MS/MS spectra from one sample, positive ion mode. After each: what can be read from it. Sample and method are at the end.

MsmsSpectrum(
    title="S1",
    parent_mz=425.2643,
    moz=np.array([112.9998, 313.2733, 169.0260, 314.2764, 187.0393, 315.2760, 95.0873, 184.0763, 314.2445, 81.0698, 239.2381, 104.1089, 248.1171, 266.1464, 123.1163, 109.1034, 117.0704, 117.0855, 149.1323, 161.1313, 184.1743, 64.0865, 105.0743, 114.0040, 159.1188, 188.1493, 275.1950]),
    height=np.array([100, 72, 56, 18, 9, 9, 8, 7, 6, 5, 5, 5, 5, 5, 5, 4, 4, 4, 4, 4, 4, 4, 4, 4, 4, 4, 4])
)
[M+H]+ of C20H41O7P; a weak lead is CCCCCCCCCCCCCCCC(=O)OCC(O)COP(=O)(O)OC or something close to it. Likely class: Glycerophospholipids. Estimated probability 0.58. RT = 4.1 min.
Possible structures for C20H41O7P [M+H]+ (probability): CCCCCCCCCCCCCCCC(=O)OCC(O)COP(=O)(O)OC: 58% | CCCCCCCCCCCCCCCC(=O)OC(CO)COP(=O)(O)OC (in silico): 5% | none of these: 37%
Fragment ions: 313.2733: C19H37O3+ | 239.2381: C16H31O+ | 169.0260: C4H10O5P+ | 161.1313: C12H17+ | 149.1323: C11H17+ | 123.1163: C9H15+ | 117.0704: C9H9+ | 112.9998: CH6O4P+ | 81.0698: C6H9+

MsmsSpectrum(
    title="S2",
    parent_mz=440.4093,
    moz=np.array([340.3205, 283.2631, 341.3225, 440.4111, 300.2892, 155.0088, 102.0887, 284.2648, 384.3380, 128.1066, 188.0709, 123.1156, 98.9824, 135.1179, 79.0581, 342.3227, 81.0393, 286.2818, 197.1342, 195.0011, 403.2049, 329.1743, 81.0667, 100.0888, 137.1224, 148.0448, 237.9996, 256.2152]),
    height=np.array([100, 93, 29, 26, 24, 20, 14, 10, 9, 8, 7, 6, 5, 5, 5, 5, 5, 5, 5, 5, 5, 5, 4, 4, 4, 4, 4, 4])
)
Ion formula probably C27H54NO3+. A better scan would help confirm this. Estimated probability 0.88. RT = 5.1 min.
Fragment ions: 440.4111: C27H54NO3+ precursor | 340.3205: C21H42NO2+ | 300.2892: C18H38NO2+ | 283.2631: C18H35O2+ | 123.1156: C9H15+

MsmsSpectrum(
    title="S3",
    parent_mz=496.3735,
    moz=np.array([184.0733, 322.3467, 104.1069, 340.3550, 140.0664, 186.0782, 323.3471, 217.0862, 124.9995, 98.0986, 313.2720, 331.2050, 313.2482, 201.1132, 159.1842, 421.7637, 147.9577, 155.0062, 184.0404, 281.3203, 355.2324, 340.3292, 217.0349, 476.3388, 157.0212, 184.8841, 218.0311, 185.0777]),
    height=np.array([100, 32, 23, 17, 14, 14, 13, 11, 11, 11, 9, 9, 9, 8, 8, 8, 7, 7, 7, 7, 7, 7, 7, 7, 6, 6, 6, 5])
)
Likely formula C25H54NO6P ([M+H]+, ion C25H55NO6P+). Likely class: Glycerophospholipids. Estimated probability 0.86. RT = 5.4 min.
Possible structures for C25H54NO6P [M+H]+ (probability): 1-O-hexadecyl-2-C-methyl-3-phosphatidylcholine, CCCCCCCCCCCCCCCCOCC(C)(O)COP(=O)([O-])OCC[N+](C)(C)C: 30% | 1-O-Hexadecyl-2-O-methyl-rac-glycero-3-phosphocholine, CCCCCCCCCCCCCCCCOCC(COP(=O)([O-])OCC[N+](C)(C)C)OC: 5% | none of these: 65%
Fragment ions: 340.3550: C22H46NO+ | 322.3467: C22H44N+ | 313.2720: C19H37O3+ | 281.3203: C20H41+ | 184.0733: C5H15NO4P+ | 124.9995: C2H6O4P+ | 104.1069: C5H14NO+

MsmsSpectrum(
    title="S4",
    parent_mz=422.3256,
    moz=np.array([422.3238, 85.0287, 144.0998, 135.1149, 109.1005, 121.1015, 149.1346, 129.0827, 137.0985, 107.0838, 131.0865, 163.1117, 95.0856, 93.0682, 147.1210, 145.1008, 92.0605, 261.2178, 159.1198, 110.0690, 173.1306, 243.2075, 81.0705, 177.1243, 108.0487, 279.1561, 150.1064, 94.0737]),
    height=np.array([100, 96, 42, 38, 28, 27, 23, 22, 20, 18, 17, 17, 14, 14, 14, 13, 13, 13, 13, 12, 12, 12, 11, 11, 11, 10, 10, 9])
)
Composition C25H44NO4+; not identified further. A better scan would help confirm this. RT = 3.8 min

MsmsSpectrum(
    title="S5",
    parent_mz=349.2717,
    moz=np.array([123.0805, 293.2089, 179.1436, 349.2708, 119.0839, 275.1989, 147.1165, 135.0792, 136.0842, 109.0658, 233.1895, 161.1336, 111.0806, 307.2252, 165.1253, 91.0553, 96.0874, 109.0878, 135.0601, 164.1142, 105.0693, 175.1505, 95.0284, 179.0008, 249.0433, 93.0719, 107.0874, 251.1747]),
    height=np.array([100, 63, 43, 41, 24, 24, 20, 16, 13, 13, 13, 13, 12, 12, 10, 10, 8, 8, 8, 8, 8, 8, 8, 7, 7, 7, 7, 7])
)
Ion formula probably C22H37O3+. Estimated probability 0.54. RT = 4.6 min.
Possible structures for C22H36O3 [M+H]+ (probability): CCCC=Cc1oc(CCCCCCCCCCC(=O)O)c(C)c1C: 17% | 12,15-Epoxy-13,14-dimethyleicosa-10,12,14-trienoic acid, CCCCCc1oc(C=CCCCCCCCCC(=O)O)c(C)c1C: 7% | none of these: 76%
Fragment ions: 349.2708: C22H37O3+ precursor | 307.2252: C19H31O3+ loss of C3H6 | 293.2089: C18H29O3+ loss of C4H8 | 275.1989: C18H27O2+ loss of C4H10O | 233.1895: C16H25O+ | 179.1436: C12H19O+ | 147.1165: C11H15+ | 135.0792: C9H11O+ | 123.0805: C8H11O+ | 111.0806: C7H11O+ | 109.0658: C7H9O+ | 105.0693: C8H9+

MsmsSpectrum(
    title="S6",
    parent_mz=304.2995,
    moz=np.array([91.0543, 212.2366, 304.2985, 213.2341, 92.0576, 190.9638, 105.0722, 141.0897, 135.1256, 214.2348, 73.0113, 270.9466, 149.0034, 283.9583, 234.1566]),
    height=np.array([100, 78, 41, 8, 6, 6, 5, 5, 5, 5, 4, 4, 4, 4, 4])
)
Composition C21H38N+; not identified further. Likely class: Benzene and substituted derivatives. A better scan would help confirm this. Estimated probability 0.98. RT = 4.0 min.
Fragment ions: 304.2985: C21H38N+ precursor | 212.2366: C14H30N+ loss of C7H8 | 91.0543: C7H7+

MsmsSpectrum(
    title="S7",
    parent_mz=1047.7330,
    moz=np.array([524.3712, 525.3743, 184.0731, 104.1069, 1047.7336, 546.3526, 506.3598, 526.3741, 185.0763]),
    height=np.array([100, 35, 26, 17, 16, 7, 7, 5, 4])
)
Composition C52H109N2O14P2+; not identified further. Much of the strong signal is not assigned to this ion. RT = 4.3 min

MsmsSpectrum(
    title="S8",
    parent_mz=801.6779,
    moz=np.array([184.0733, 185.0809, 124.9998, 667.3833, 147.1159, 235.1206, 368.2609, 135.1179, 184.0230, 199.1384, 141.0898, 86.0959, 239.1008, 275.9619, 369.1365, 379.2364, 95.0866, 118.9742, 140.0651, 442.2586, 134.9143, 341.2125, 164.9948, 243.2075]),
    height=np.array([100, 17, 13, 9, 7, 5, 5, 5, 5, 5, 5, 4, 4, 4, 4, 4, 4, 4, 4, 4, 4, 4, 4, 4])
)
Ion formula probably C46H94N2O6P+. Likely class: Sphingolipids. Estimated probability 0.66. RT = 4.8 min.
Fragment ions: 243.2075: C13H27N2O2+ | 235.1206: C9H20N2O3P+ | 184.0733: C5H15NO4P+ | 164.9948: C4H6O5P+ | 147.1159: C11H15+ | 141.0898: C8H13O2+ | 124.9998: C2H6O4P+ | 86.0959: C5H12N+

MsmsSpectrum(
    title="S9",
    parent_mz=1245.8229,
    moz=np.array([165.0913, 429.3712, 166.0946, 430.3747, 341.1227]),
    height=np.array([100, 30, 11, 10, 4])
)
Ion formula probably C70H117O18+. Likely class: Prenol lipids. Estimated probability 0.77. RT = 4.7 min.
Fragment ions: 429.3712: C29H49O2+ | 341.1227: C16H21O8+ | 165.0913: C10H13O2+

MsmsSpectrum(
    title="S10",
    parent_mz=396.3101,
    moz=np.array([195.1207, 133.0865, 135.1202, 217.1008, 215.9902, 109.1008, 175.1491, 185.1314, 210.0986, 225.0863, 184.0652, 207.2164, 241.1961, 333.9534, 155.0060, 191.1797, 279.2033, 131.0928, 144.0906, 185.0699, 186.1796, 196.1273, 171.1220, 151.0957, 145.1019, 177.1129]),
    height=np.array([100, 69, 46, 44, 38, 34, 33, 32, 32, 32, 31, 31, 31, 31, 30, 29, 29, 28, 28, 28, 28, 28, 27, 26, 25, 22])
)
Ion formula probably C23H42NO4+. Much of the strong signal is not assigned to this ion. RT = 5.0 min

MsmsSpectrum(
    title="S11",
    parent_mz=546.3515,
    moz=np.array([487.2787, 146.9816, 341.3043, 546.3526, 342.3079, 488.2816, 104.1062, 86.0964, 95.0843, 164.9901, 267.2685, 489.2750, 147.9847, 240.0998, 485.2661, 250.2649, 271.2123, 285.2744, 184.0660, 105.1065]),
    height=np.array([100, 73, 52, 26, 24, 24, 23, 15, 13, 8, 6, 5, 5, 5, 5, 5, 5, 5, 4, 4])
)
A weak lead: LPC 18:0, C26H54NO7P, [M+Na]+. Estimated probability 0.51. RT = 4.2 min.
Fragment ions: 546.3526: C26H54NNaO7P+ precursor | 487.2787: C23H45NaO7P+ loss of C3H9N | 341.3043: C21H41O3+ | 267.2685: C18H35O+ | 146.9816: C2H5NaO4P+ | 104.1062: C5H14NO+ | 95.0843: C7H11+ | 86.0964: C5H12N+

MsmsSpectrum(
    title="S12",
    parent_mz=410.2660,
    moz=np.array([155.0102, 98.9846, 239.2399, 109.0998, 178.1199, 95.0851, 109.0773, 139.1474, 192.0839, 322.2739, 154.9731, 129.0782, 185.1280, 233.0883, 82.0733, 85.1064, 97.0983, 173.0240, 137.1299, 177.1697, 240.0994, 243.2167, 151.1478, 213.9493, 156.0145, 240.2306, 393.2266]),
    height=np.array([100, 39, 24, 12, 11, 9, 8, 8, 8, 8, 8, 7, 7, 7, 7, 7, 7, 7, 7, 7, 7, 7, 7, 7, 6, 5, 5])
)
[M+NH4]+ of C19H37O6P; a weak lead is CPA(16:0/0:0), CCCCCCCCCCCCCCCC(=O)OCC1COP(=O)(O)O1 or something close to it. Estimated probability 0.54. RT = 4.2 min.
Possible structures for C19H37O6P [M+NH4]+ (probability): CPA(16:0/0:0), CCCCCCCCCCCCCCCC(=O)OCC1COP(=O)(O)O1: 54% | none of these: 46%
Fragment ions: 240.2306: C15H30NO+ | 240.0994: C8H19NO5P+ | 155.0102: C3H8O5P+ | 154.9731: C2H4O6P+ | 151.1478: C11H19+ | 139.1474: C10H19+ | 98.9846: H4O4P+ | 95.0851: C7H11+

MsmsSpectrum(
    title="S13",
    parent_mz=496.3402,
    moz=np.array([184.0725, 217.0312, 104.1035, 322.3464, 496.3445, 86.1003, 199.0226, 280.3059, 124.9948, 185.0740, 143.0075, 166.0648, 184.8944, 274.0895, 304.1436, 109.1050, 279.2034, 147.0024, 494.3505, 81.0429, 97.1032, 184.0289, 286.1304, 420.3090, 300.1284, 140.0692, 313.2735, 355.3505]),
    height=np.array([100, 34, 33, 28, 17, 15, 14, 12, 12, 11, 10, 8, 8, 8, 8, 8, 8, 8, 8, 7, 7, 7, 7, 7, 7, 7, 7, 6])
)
Composition C24H51NO7P+; not identified further. RT = 5.4 min

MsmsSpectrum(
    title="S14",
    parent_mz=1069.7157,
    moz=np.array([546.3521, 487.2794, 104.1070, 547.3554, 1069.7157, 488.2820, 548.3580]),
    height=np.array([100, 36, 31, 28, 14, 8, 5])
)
Composition C52H108N2NaO14P2+; not identified further. Much of the strong signal is not assigned to this ion. RT = 4.3 min

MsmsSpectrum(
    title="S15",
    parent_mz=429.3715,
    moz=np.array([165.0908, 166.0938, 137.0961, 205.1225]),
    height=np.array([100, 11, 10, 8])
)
Likely formula C29H48O2 ([M+H]+, ion C29H49O2+). Likely class: Prenol lipids. Estimated probability 0.84. RT = 4.6 min.
Possible structures for C29H48O2 [M+H]+ (probability): Cc1c(C)c2c(c(C)c1O)CCC(C)(C=CCC(C)CCCC(C)CCCC(C)C)O2: 19% | Cc1c(C)c2c(c(C)c1O)CCC(C)(CCCC(C)CCCC(C)CCC1CC1C)O2: 5% | C=C(C)C(CCC(C)CCCC(C)C)CCC1(C)CCc2c(C)c(O)c(C)c(C)c2O1: 4% | CCCCCCCCCCCCCC=CCC1(C)CCc2c(C)c(O)c(C)c(C)c2O1: 3% | none of these: 69%
Fragment ions: 205.1225: C13H17O2+ | 165.0908: C10H13O2+ | 137.0961: C9H13O+

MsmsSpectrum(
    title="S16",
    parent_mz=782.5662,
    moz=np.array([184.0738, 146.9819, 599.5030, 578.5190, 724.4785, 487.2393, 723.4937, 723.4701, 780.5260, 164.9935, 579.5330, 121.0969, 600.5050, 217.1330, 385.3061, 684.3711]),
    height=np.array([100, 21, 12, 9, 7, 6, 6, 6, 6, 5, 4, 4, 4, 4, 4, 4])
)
Likely the lipid PC 36:4 (C44H80NO8P, [M+H]+). Estimated probability 0.89. RT = 4.4 min.
Fragment ions: 723.4937: C41H72O8P+ loss of C3H9N | 599.5030: C39H67O4+ | 579.5330: C37H71O4+ | 184.0738: C5H15NO4P+ | 164.9935: C4H6O5P+

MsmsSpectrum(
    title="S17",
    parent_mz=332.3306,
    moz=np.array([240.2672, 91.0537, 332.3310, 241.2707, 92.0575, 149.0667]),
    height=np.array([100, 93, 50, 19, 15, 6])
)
Composition C23H42N+; not identified further. Likely class: Benzene and substituted derivatives. A better scan would help confirm this. Estimated probability 0.98. RT = 4.9 min.
Fragment ions: 332.3310: C23H42N+ precursor | 240.2672: C16H34N+ loss of C7H8 | 91.0537: C7H7+

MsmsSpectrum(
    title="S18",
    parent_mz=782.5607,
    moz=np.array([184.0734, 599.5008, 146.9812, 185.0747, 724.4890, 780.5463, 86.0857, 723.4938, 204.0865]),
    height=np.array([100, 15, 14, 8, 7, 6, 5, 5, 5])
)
Ion formula probably C42H82NNaO8P+. Likely class: Glycerophospholipids. A better scan would help confirm this. Estimated probability 0.85. RT = 4.7 min.
Fragment ions: 724.4890: C38H72NNaO8P+ loss of C4H10 | 723.4938: C39H73NaO8P+ loss of C3H9N | 204.0865: C8H14NO5+ | 146.9812: C2H5NaO4P+

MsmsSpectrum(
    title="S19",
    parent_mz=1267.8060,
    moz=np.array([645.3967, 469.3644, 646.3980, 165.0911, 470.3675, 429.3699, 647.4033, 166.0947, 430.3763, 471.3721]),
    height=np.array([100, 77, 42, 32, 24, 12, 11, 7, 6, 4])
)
Composition C70H116NaO18+; not identified further. Much of the strong signal is not assigned to this ion. RT = 4.7 min

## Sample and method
Source: Mus musculus
Acquired on: impact
Study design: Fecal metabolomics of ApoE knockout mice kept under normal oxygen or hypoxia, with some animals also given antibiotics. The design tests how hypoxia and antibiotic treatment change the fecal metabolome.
Genotype: ApoE knockout
Material: feces
Title: ApoE-Knockout Mice Hypoxia Antibiotics
MassIVE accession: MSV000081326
